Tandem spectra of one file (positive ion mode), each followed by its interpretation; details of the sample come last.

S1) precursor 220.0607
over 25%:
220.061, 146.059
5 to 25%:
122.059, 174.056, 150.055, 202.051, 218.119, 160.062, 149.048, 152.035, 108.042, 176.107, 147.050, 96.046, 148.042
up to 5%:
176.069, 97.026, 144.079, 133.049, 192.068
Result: Composition C11H10NO4+; not identified further. It comes off at 0.4 min.

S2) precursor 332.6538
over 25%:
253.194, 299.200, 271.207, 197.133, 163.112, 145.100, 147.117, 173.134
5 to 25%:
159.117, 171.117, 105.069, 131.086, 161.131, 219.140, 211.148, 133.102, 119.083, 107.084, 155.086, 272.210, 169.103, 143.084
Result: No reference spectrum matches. Formula: undetermined. Fragments with one fitting formula: 131.086 C10H11+. It comes off at 5.0 min.

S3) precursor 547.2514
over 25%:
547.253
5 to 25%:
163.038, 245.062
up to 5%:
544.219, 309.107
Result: Ion formula probably C27H40NaO10+. Confidence 0.51. It comes off at 4.3 min.
Peaks:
- 547.253 C27H40NaO10+ (precursor)
- 245.062 C8H14NaO7+
- 163.038 C9H7O3+

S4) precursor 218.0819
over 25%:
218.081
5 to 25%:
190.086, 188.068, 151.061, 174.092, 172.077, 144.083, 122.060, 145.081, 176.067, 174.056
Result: Composition C12H12NO3+; not identified further. This scan alone may not settle the call. It comes off at 0.6 min.

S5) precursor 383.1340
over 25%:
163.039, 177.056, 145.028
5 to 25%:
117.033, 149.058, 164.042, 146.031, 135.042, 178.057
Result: Tentatively Methyl 3-O-feruloylquinate, COC(=O)C1(O)CC(O)C(O)C(OC(=O)C=Cc2ccc(O)c(OC)c2)C1 or a related isomer (C18H22O9, [M+H]+). This scan alone may not settle the call. Confidence 0.51. It comes off at 3.8 min.
Chance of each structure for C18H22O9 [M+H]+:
- Methyl 3-O-feruloylquinate, COC(=O)C1(O)CC(O)C(O)C(OC(=O)C=Cc2ccc(O)c(OC)c2)C1, p=18%
- COC(=O)C1(O)CC(O)C(OC(=O)C=Cc2ccc(O)c(OC)c2)C(O)C1, p=10%
- not listed, p=72%
Peaks:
- 163.039 C9H7O3+
- 149.058 C9H9O2+
- 145.028 C9H5O2+
- 117.033 C8H5O+

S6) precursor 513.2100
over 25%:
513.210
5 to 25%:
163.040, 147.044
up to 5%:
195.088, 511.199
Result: Ion formula probably C26H34NaO9+. This scan alone may not settle the call. It comes off at 4.5 min.

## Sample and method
Organism: Coffea arabica
Mass spectrometer: maXis
Sample: material: solid coffee (ground or whole beans); method: C18 reverse phase UHPLC, maXis Impact HD, ESI positive; extract: ethanol-water (19:1); latitude and longitude as deposited: 32.87 N, 117.23 W; coffee form: whole beans
Title: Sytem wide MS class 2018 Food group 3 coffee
